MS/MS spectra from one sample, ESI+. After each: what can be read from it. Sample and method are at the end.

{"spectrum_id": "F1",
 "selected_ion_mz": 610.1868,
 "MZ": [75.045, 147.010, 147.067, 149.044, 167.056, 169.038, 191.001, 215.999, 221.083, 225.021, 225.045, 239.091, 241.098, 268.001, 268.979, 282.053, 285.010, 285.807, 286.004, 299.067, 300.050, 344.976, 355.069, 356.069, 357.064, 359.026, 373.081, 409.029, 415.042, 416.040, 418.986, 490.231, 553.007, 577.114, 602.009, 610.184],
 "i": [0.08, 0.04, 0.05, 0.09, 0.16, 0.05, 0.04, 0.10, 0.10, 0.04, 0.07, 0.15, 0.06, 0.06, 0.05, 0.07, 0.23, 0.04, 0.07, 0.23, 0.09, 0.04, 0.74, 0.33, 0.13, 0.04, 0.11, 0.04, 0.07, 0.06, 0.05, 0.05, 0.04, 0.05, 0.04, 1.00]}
Reads as siloxane background ion. This scan alone may not settle the call. Estimated probability 0.93. Observed at 14.3 min.

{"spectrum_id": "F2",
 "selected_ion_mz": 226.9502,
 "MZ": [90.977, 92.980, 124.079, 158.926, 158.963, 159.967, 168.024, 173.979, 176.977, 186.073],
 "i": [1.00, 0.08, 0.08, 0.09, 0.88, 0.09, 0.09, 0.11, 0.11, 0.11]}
Probably not a sample metabolite as such: salt cluster ion, C3HO4F3Na3+. This scan alone may not settle the call. Estimated probability 0.95. Observed at 14.4 min.

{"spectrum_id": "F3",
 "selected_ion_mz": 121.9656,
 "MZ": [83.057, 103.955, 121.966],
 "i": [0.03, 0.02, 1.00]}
Reads as inorganic or metal-containing ion. This scan alone may not settle the call. Estimated probability 0.73. Observed at 14.5 min.

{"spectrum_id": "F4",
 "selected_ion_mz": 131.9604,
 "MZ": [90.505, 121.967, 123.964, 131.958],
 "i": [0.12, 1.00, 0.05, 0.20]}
Reads as inorganic or metal-containing ion. This scan alone may not settle the call. Estimated probability 0.75. Observed at 14.5 min.

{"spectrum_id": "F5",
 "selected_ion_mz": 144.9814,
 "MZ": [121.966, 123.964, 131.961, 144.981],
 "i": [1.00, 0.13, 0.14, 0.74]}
Reads as inorganic or metal-containing ion. Estimated probability 0.80. Observed at 14.6 min.

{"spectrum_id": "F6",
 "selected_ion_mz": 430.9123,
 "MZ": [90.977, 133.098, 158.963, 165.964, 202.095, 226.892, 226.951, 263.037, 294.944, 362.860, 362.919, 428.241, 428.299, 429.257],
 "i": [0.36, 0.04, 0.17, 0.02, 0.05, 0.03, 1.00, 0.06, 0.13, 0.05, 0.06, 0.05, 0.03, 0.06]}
Reads as inorganic or metal-containing ion. Estimated probability 0.80. Observed at 14.6 min.

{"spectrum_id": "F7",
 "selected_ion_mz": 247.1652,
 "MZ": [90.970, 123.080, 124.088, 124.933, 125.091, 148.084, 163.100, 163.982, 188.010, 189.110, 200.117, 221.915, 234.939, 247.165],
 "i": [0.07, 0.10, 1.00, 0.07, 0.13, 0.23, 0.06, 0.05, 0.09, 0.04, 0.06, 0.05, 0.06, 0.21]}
Composition C12H19N6+; not identified further. This scan alone may not settle the call. Estimated probability 0.97. Observed at 14.6 min.
Peak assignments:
- m/z 124.088 C6H10N3+
- m/z 247.165 C12H19N6+ (precursor)

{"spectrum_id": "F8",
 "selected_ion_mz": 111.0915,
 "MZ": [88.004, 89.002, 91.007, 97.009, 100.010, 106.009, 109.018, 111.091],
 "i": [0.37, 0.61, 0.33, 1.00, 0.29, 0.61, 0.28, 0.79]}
Tentative composition C6H11N2+. This scan alone may not settle the call. Much of the strong signal is not assigned to this ion. Observed at 14.6 min.

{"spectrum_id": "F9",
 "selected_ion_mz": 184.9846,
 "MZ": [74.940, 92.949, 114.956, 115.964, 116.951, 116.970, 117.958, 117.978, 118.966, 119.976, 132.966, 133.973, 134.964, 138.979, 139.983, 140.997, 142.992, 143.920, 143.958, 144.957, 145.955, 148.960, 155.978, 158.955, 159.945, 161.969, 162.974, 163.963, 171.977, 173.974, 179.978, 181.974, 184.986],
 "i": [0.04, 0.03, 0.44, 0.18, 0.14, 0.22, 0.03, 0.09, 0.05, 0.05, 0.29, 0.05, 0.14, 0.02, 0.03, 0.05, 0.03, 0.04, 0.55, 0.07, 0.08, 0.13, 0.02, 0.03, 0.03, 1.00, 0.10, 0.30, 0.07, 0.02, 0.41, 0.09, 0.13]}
Reads as inorganic or metal-containing ion. Estimated probability 0.80. Observed at 14.7 min.

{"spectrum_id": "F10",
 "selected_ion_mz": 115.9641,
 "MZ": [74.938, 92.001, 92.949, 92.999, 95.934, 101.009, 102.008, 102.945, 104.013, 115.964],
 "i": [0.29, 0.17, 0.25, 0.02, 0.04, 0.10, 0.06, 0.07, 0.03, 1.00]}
Reads as inorganic or metal-containing ion. This scan alone may not settle the call. Estimated probability 0.76. Observed at 14.7 min.

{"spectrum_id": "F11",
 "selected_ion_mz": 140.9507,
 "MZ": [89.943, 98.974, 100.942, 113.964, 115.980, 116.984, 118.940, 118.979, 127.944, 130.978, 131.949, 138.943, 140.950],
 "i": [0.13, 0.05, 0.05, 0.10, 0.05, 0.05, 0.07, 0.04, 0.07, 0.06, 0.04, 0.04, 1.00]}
Reads as inorganic or metal-containing ion. This scan alone may not settle the call. Estimated probability 0.68. Observed at 14.7 min.

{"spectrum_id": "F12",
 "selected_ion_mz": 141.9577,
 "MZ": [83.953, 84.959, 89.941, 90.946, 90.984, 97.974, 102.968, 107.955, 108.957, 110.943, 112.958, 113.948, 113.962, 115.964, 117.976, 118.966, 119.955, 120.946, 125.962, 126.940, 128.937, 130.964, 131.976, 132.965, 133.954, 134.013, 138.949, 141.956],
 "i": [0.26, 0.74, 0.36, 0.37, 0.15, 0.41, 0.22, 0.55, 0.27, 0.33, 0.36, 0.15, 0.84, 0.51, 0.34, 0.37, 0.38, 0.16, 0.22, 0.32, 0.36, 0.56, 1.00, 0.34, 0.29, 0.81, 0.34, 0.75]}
Reads as inorganic or metal-containing ion. This scan alone may not settle the call. Estimated probability 0.78. Observed at 14.8 min.

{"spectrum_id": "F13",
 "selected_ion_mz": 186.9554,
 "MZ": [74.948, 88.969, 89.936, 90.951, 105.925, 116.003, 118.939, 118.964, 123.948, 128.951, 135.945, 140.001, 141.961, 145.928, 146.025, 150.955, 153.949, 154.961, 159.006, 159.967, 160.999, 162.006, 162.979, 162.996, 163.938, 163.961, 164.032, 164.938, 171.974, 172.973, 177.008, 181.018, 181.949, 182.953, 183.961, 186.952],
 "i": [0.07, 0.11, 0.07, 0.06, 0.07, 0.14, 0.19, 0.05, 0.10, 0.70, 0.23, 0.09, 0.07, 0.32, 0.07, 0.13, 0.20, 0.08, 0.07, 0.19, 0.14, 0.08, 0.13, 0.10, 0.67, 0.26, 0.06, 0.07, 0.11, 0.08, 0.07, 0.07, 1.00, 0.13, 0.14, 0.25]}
Reads as inorganic or metal-containing ion. This scan alone may not settle the call. Estimated probability 0.78. Observed at 14.8 min.

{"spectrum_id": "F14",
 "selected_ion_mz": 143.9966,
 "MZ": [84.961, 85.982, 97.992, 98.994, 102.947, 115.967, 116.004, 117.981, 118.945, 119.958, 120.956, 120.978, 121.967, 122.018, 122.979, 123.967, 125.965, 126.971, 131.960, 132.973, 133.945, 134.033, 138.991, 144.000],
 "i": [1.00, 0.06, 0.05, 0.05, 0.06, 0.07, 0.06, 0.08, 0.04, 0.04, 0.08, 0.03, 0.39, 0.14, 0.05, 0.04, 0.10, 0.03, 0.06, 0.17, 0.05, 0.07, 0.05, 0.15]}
Reads as inorganic or metal-containing ion. Estimated probability 0.80. Observed at 14.8 min.

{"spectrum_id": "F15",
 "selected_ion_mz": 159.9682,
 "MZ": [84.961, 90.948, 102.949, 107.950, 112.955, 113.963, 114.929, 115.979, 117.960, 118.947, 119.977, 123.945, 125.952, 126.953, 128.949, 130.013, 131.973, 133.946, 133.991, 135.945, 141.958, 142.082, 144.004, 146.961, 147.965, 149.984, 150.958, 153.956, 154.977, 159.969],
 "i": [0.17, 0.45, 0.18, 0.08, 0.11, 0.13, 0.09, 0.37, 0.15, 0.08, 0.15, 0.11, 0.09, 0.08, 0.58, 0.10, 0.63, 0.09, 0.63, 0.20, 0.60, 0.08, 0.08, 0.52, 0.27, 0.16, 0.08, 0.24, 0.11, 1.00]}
Reads as inorganic or metal-containing ion. Estimated probability 0.80. Observed at 14.9 min.

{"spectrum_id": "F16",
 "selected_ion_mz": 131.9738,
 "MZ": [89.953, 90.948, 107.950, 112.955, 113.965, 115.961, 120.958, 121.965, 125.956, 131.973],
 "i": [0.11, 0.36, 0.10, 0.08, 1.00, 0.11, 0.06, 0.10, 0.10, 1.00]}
Probably not a sample metabolite as such: iron adduct ion, FeC2H6NO2+. Estimated probability 0.97. Observed at 14.9 min.

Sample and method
Source: Citrus sinensis
MS platform: maXis 4G
Material: leaf
Extract: ethanol (100%)
Study: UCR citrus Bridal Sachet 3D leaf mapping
